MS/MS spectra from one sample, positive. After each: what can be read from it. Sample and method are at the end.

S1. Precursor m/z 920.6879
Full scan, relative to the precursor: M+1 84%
117.091 22 C6H13O2+
133.086 100
177.112 58 C8H17O4+
178.116 16
220.024 13 C10H6NO5+
313.310 19 C20H41O2+
348.276 16 C18H38NO5+
357.336 20 C22H45O3+
358.342 16
442.867 15
455.687 15
639.336 16
825.698 18
904.663 43
ID: C46H98NO16+; most likely C46H94O16 as [M+NH4]+. No structure assigned. A better scan would help confirm this. (p = 0.81). RT 2.9 min. Energy setting: 35.
Candidates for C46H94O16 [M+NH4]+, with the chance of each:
CCCCCCCCCCCCCCCCOCCOCCOCCOCCOCCOCCOCCOCCOCCOCCOCCOCCOCCOCCOCCO: 0.44
something else: 0.56

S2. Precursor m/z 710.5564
81.070 32 C6H9+
87.044 26 C4H7O2+
89.060 100
133.087 74
177.113 42
179.144 21 C12H19O+
221.140 18
277.219 41
339.294 18 C24H37N+•
351.256 29 C24H33NO+•
353.270 19 C21H37O4+
613.488 64
629.483 26
632.526 33 C39H70NO5+ loss of C2H6O3
ID: Best ion formula, uncertain: C41H76NO8+. A better scan would help confirm this. (p = 0.70) The spectrum may be mixed. RT 2.9 min. Energy setting: 35.

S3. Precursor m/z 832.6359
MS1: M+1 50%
89.060 100 C4H9O2+
117.091 16 C6H13O2+
133.086 98
177.112 39 C8H17O4+
184.073 22 C9H12O4+•
210.964 10
221.139 15 C10H21O5+
313.310 18 C20H41O2+
314.314 12
334.079 10
358.341 13
390.893 10
478.441 10
816.611 37
ID: Tentatively CCCCCCCCCCCCCCCCOCCOCCOCCOCCOCCOCCOCCOCCOCCOCCOCCOCCOCCO or a related isomer (C42H86O14, [M+NH4]+). Likely class: Organooxygen compounds. (p = 0.55). RT 2.9 min. Energy setting: 35.
Candidates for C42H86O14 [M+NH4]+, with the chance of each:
CCCCCCCCCCCCCCCCOCCOCCOCCOCCOCCOCCOCCOCCOCCOCCOCCOCCOCCO: 0.55
something else: 0.45

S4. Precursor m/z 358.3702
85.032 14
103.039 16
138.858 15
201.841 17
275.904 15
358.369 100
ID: Best ion formula, uncertain: C22H48NO2+. A better scan would help confirm this. RT 2.9 min. Energy setting: 35.

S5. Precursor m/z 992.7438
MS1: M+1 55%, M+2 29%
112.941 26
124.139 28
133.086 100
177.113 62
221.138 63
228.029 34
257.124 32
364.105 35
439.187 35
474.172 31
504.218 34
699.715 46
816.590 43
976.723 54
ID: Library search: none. No confident formula. RT 2.9 min. Energy setting: 35.

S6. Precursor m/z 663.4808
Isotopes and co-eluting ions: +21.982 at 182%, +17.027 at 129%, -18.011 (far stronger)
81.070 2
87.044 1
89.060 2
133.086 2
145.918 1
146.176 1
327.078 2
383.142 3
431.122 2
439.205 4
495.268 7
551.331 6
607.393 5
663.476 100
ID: Best ion formula, uncertain: C37H68NaO8+. The call may need more than this one scan. RT 3.0 min. Energy setting: 35.

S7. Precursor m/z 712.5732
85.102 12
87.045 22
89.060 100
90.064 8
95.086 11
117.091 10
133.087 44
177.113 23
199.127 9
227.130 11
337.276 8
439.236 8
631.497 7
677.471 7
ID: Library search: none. No confident formula. Low-mass fragments fit 117.091 C6H13O2+, 95.086 C7H11+, 89.060 C4H9O2+, 87.045 C4H7O2+, 85.102 C6H13+. Commonly read as 89.060 (polyethylene glycol unit), though other structures fit. The spectrum may be mixed. RT 3.0 min. Energy setting: 35.

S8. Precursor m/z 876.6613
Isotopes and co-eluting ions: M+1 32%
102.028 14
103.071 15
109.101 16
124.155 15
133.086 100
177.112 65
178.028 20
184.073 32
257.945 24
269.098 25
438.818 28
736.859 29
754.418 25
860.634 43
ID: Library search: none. No confident formula. Low-mass fragments fit 109.101 C8H13+. RT 3.0 min. Energy setting: 35.

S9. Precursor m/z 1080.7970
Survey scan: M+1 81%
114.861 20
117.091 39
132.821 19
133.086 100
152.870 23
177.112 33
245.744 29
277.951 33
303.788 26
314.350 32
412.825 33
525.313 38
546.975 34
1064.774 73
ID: Best ion formula, uncertain: C54H114NO19+. The call may need more than this one scan. Much of the strong signal is not assigned to this ion. RT 3.0 min. Energy setting: 35.

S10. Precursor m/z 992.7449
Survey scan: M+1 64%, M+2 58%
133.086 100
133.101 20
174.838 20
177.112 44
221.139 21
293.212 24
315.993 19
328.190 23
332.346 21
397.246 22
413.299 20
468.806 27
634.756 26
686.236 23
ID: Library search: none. No confident formula. RT 3.0 min. Energy setting: 35.

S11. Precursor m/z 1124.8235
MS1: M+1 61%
133.086 100
173.132 23 C13H17+
177.112 29 C8H17O4+
185.226 24 C13H29+
202.996 24
213.102 27
243.257 25
368.316 28 C22H42NO3+
391.793 29
536.752 25
579.447 27
775.907 29
846.121 31
1108.806 43
ID: Best ion formula, uncertain: C56H118NO20+. A better scan would help confirm this. (p = 0.88). RT 3.0 min. Energy setting: 35.

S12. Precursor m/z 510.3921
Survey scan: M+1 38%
71.085 2
85.101 3
86.096 15 C5H12N+
89.060 8
104.107 100 C5H14NO+
125.000 11 C2H6O4P+
133.086 5
177.112 3
184.073 29 C5H15NO4P+
283.175 5
465.379 4
510.392 81 C26H57NO6P+ (precursor)
ID: Likely the lipid LPC O-18:0 (C26H56NO6P, [M+H]+). (p = 0.75). RT 3.0 min. Energy setting: 35.

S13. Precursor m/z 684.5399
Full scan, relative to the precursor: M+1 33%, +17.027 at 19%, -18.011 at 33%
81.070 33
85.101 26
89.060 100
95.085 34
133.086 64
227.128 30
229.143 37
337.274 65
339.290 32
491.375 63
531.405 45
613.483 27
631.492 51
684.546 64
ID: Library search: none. No confident formula. Low-mass fragments fit 95.085 C7H11+, 89.060 C4H9O2+, 85.101 C6H13+, 81.070 C6H9+. Commonly read as 89.060 (polyethylene glycol unit), though other structures fit. RT 3.0 min. Energy setting: 35.

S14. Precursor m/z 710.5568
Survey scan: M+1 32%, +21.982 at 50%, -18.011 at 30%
87.045 27 C4H7O2+
89.060 100
109.101 14 C8H13+
133.087 55
177.114 27
227.129 15 C15H17NO+•
277.219 36
339.291 19
351.256 19 C24H33NO+•
353.271 14 C24H35NO+•
613.489 41
629.484 32
632.531 38
647.492 25
ID: Best ion formula, uncertain: C41H76NO8+. A better scan would help confirm this. (p = 0.70). RT 3.1 min. Energy setting: 35.

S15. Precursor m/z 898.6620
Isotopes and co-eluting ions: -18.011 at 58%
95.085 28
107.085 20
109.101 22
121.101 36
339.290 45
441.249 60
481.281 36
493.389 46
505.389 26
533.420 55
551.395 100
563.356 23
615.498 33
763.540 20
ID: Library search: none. No confident formula. Low-mass fragments fit 109.101 C8H13+, 107.085 C8H11+, 95.085 C7H11+. RT 3.1 min. Energy setting: 35.

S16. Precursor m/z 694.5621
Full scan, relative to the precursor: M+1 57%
81.070 10 C6H9+
89.060 8
95.085 10 C7H11+
107.085 6 C8H11+
133.086 6
179.143 11 C12H19O+
261.221 10 C18H29O+
277.216 23 C18H29O2+
335.258 10 C21H35O3+
337.274 11 C21H37O3+
351.253 18 C21H35O4+
353.269 13 C21H37O4+
613.483 100 C39H65O5+ loss of C2H11NO2
631.491 11 C39H67O6+ loss of C2H9NO
ID: Best ion formula, uncertain: C41H76NO7+. (p = 0.62). RT 3.1 min. Energy setting: 35.

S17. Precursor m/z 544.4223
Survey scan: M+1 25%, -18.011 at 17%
83.085 9 C6H11+
93.070 5 C7H9+
95.085 9 C7H11+
97.101 26 C7H13+
107.085 8 C8H11+
109.101 6 C8H13+
125.096 35 C8H13O+
171.101 18 C9H15O3+
189.112 30 C9H17O4+
227.128 86 C12H19O4+
245.138 82 C12H21O5+
339.290 100 C21H39O3+
339.313 6
509.384 82 C30H53O6+ loss of H2O + NH3
ID: Best ion formula, uncertain: C30H58NO7+. RT 3.1 min. Energy setting: 35.

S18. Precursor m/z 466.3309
70.065 8 C4H8N+
71.085 23 C5H11+
85.101 20 C6H13+
87.044 10 C4H7O2+
89.060 32
133.086 25
151.097 9
239.149 32
294.316 100 C20H40N+
312.326 40 C20H42NO+
392.292 8 C20H43NO4P+ loss of C3H6O2
421.353 25
448.320 27 C23H47NO5P+ loss of H2O
466.330 55 C23H49NO6P+ (precursor)
ID: Likely the lipid LPE O-18:1 (C23H48NO6P, [M+H]+). A better scan would help confirm this. (p = 0.72) The spectrum may be mixed. RT 3.1 min. Energy setting: 35.

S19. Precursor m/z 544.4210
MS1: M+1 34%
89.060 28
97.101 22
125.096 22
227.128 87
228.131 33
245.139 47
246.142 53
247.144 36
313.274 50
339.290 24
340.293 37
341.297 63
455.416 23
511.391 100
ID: The ion is C30H58NO7+. A better scan would help confirm this. RT 3.1 min. Energy setting: 35.

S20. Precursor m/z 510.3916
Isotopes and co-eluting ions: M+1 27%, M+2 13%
71.086 3
73.028 4
85.101 4
86.096 15 C5H12N+
87.044 3
89.060 19
104.107 100 C5H14NO+
125.000 11 C2H6O4P+
133.086 11
177.112 5
184.073 28 C5H15NO4P+
283.175 3
465.379 4
510.392 87 C26H57NO6P+ (precursor)
ID: C26H57NO6P+; most likely C26H56NO6P as [M+H]+. No structure assigned. Likely class: Glycerophospholipids. (p = 0.93). RT 3.1 min. Energy setting: 35.

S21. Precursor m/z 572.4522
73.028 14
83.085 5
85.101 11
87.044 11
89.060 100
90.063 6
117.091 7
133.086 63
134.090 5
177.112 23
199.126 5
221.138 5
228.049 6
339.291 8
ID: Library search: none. Ranked ion formulas (unconfirmed): C32H62NO7+ (73% of fragment height). Under C32H62NO7+: main product ions: 117.091 C6H13O2+, 87.044 C4H7O2+, 85.101 C6H13+, 83.085 C6H11+, 73.028 C3H5O2+. The spectrum may be mixed. RT 3.2 min. Energy setting: 35.

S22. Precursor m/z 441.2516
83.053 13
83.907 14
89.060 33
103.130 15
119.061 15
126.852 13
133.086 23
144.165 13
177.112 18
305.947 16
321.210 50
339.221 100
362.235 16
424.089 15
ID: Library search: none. No confident formula. Low-mass fragments fit 119.061 C7H7N2+, 89.060 C4H9O2+. Commonly read as 89.060 (polyethylene glycol unit), though other structures fit. RT 3.2 min. Energy setting: 35.

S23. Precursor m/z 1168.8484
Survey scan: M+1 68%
117.091 17 C6H13O2+
131.070 15 C6H11O3+
133.086 100
134.089 10
175.096 9 C8H15O4+
177.112 42 C8H17O4+
221.139 12 C10H21O5+
298.907 10
323.325 10
341.341 14 C22H45O2+
342.345 14
490.459 11 C32H60NO2+
955.988 11
1152.822 40 C57H118NO21+ loss of CH4
ID: Best ion formula, uncertain: C58H122NO21+. (p = 0.81). RT 3.2 min. Energy setting: 35.

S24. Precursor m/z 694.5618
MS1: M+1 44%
81.070 10 C6H9+
89.060 7
93.070 6 C7H9+
95.085 11 C7H11+
121.101 5
135.117 6 C10H15+
277.216 34 C18H29O2+
279.232 7 C18H31O2+
335.257 7 C21H35O3+
337.274 16 C21H37O3+
351.253 25 C21H35O4+
353.269 8 C21H37O4+
613.483 100 C39H65O5+ loss of C2H11NO2
631.493 14 C39H67O6+ loss of C2H9NO
ID: Best ion formula, uncertain: C41H76NO7+. (p = 0.62). RT 3.2 min. Energy setting: 35.

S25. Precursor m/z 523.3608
73.028 5 C3H5O2+
87.044 4 C4H7O2+
89.059 15
133.086 13
177.112 7
199.125 2
221.138 3
271.084 2
384.072 2
415.828 2
419.324 1
507.660 2
509.948 2
523.360 100 C28H52NaO7+ (precursor)
ID: Best ion formula, uncertain: C28H52NaO7+. RT 3.2 min. Energy setting: 35.

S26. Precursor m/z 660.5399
85.101 14 C6H13+
87.044 19 C4H7O2+
89.060 100
133.086 56
158.893 8
177.112 24
252.017 10
313.274 34 C19H37O3+
404.776 10
445.085 11
472.297 8
507.404 19
ID: Best ion formula, uncertain: C37H74NO8+. This ion alone may not settle the call. (p = 0.60). RT 3.2 min. Energy setting: 35.

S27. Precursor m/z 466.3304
71.085 46 C5H11+
73.028 20 C3H5O2+
85.101 35 C6H13+
89.060 90
103.039 34 C4H7O3+
133.086 60
239.149 100
241.216 30 C15H29O2+
294.316 98 C20H40N+
312.326 52 C20H42NO+
421.353 41
448.318 33 C23H47NO5P+ loss of H2O
449.385 29
466.330 43 C23H49NO6P+ (precursor)
ID: Best ion formula, uncertain: C23H49NO6P+. Likely class: Glycerophospholipids. A better scan would help confirm this. (p = 0.86). RT 3.2 min. Energy setting: 35.

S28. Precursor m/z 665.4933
87.044 9 C4H7O2+
89.060 34
93.070 3 C7H9+
133.086 21
177.112 10
199.125 3
221.138 5
277.217 3 C18H29O2+
313.273 4 C19H37O3+
353.230 14
409.258 4
630.484 8
648.440 4
665.495 100 C37H70NaO8+ (precursor)
ID: Best ion formula, uncertain: C37H70NaO8+. (p = 0.53) The spectrum may be mixed. RT 3.2 min. Energy setting: 35.

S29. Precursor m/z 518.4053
71.086 4 C5H11+
81.070 4
83.086 6 C6H11+
89.060 4
95.086 7 C7H11+
97.101 19 C7H13+
107.086 6 C8H11+
125.096 20 C8H13O+
171.102 9 C9H15O3+
189.112 21 C9H17O4+
227.128 74 C12H19O4+
245.138 30 C12H21O5+
313.274 37 C19H37O3+
483.368 100 C28H51O6+ loss of H2O + NH3
ID: Best ion formula, uncertain: C28H56NO7+. The spectrum may be mixed. RT 3.2 min. Energy setting: 35.

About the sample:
Sample origin: Homo sapiens
Mass spectrometer: Obitrap ID-X Tribrid
Sample: method: reversed-phase C18, positive ESI, lipidomics; time: 2-10 days (fresh, pre-placement); material: tibial bone; clinical group: deceased body donor; decomposition stage: Fresh
Title: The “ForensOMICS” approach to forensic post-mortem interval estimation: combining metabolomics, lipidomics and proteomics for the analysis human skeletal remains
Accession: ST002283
